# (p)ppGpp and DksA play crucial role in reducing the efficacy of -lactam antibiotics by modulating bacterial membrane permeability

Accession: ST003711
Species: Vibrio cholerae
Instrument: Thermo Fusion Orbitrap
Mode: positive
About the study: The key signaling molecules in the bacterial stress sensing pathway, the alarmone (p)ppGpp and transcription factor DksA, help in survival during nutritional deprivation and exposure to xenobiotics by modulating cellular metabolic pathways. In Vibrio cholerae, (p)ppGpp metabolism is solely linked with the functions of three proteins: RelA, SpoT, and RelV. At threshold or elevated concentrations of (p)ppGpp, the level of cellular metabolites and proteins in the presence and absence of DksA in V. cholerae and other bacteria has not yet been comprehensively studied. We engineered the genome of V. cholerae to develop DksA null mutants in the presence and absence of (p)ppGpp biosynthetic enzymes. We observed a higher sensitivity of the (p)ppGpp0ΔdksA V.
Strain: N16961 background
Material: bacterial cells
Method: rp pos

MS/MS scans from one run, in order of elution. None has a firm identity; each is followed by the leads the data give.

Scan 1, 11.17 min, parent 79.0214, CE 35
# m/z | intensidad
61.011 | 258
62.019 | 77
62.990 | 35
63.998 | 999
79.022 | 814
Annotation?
C2H6OS, seen as [M+H]+; assigned to Dimethyl sulfoxide, C[S+](C)[O-].
Peak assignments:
m/z 79.022 precursor
m/z 61.011 C2H5S+
Possible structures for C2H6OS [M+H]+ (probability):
90% Dimethyl sulfoxide, C[S+](C)[O-]
10% other

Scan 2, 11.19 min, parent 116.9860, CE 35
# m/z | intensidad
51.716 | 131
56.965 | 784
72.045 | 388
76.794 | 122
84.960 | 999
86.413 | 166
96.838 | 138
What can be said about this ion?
Likely inorganic or metal-containing ion. A better scan would help confirm this.

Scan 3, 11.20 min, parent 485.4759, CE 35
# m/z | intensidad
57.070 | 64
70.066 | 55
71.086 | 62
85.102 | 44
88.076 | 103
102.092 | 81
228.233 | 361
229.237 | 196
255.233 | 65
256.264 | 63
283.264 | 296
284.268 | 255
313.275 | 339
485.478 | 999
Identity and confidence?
Tentative composition C30H62NO3+. The selected precursor is its M+1 isotope peak.

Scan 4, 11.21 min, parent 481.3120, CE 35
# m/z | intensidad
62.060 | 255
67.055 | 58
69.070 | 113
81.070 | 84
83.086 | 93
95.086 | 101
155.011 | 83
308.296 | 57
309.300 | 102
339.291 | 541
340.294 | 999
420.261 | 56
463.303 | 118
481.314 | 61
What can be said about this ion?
Ion formula C23H47NO7P+; adduct and structure open. The selected precursor is its M+1 isotope peak.

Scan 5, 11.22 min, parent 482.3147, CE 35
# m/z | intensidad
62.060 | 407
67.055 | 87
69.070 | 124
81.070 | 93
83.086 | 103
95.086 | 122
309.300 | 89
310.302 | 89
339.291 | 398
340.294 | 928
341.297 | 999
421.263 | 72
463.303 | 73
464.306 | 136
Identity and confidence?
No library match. Formula: undetermined. Precursor loses H2O to 464.306, C2H8NO4P to 341.297. Low-mass fragments fit 95.086 C7H11+, 83.086 C6H11+, 81.070 C6H9+, 69.070 C5H9+, 67.055 C5H7+, 62.060 C2H8NO+.

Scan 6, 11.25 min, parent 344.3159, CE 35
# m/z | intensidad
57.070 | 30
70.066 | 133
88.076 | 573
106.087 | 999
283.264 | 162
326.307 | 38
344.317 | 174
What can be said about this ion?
Likely N,N-bis(2-hydroxyethyl)hexadecanamide, CCCCCCCCCCCCCCCC(=O)N(CCO)CCO or a close isomer (C20H41NO3, [M+H]+).
Peak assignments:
m/z 344.317 precursor
m/z 283.264 C18H35O2+
m/z 106.087 C4H12NO2+
m/z 88.076 C4H10NO+
m/z 70.066 C4H8N+
Possible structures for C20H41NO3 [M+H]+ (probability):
77% N,N-bis(2-hydroxyethyl)hexadecanamide, CCCCCCCCCCCCCCCC(=O)N(CCO)CCO
23% other

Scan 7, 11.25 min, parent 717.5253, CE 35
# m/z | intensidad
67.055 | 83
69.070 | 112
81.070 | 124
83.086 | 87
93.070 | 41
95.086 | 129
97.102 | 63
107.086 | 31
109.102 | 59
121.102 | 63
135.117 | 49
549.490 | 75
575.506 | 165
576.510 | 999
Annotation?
Ion formula C39H75NO8P+; adduct and structure open. The selected precursor is its M+1 isotope peak.

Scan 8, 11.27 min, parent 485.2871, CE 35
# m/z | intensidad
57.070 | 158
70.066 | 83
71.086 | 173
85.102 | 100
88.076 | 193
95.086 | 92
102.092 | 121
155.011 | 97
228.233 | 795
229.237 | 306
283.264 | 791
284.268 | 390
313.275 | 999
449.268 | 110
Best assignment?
Tentatively the lipid LPG 16:0 (C22H45O9P, [M+H]+). The spectrum may be mixed.
Peak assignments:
m/z 449.268 C22H42O7P+
m/z 313.275 C19H37O3+
m/z 283.264 C18H35O2+
m/z 155.011 C3H8O5P+
m/z 95.086 C7H11+
m/z 85.102 C6H13+
m/z 71.086 C5H11+
m/z 57.070 C4H9+

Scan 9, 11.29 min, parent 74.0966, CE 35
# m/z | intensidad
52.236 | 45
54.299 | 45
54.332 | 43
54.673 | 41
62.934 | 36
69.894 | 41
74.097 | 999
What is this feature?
Tentative composition C4H12N+. A better scan would help confirm this.

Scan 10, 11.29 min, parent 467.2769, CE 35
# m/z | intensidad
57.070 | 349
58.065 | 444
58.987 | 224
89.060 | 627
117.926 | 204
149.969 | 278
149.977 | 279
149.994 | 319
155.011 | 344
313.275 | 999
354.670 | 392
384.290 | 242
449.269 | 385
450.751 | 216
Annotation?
Tentative composition C22H44O8P+. This ion alone may not settle the call.

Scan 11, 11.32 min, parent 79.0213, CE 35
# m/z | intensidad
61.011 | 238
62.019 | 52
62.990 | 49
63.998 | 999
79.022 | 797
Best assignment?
C2H6OS, seen as [M+H]+; assigned to Dimethyl sulfoxide, C[S+](C)[O-].
Peak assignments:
m/z 79.022 precursor
m/z 62.990 CH3OS+
m/z 61.011 C2H5S+
Possible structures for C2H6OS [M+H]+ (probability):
90% Dimethyl sulfoxide, C[S+](C)[O-]
10% other

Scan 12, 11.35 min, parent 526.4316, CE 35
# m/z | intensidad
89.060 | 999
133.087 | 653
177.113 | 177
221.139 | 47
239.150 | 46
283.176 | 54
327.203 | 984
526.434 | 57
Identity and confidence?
Ion C27H60NO8+, likely [M+NH4]+ of C27H56O8; structure open.
Peak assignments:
m/z 526.434 precursor
m/z 327.203 C14H31O8+
m/z 283.176 C12H27O7+
m/z 239.150 C10H23O6+

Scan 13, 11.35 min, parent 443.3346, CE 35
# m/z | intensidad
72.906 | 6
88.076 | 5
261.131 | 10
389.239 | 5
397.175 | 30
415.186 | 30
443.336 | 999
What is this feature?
Ion formula C23H48NaO6+; adduct and structure open. This ion alone may not settle the call.

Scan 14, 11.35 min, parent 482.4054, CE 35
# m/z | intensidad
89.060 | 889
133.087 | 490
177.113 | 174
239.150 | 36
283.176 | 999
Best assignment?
Ion C25H56NO7+, likely [M+NH4]+ of C25H52O7; structure open.
Peak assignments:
m/z 283.176 C12H27O7+
Possible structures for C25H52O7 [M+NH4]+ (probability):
27% CCCCCCCCCCCCCOCCOCCOCCOCCOCCOCCO
8% CCCCCCCCCCCC(C)OCCOCCOCCOCCOCCOCCO (in silico)
65% other

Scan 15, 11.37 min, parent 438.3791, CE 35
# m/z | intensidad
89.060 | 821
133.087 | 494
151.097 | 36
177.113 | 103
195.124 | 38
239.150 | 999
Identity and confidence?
Ion C23H52NO6+, likely [M+NH4]+ of C23H48O6; structure open.
Peak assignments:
m/z 239.150 C10H23O6+
Possible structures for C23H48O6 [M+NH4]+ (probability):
20% 2-[2-[2-[2-(2-tridecoxyethoxy)ethoxy]ethoxy]ethoxy]ethanol, CCCCCCCCCCCCCOCCOCCOCCOCCOCCO
11% CCCCCCCCCCCC(C)OCCOCCOCCOCCOCCO (in silico)
69% other
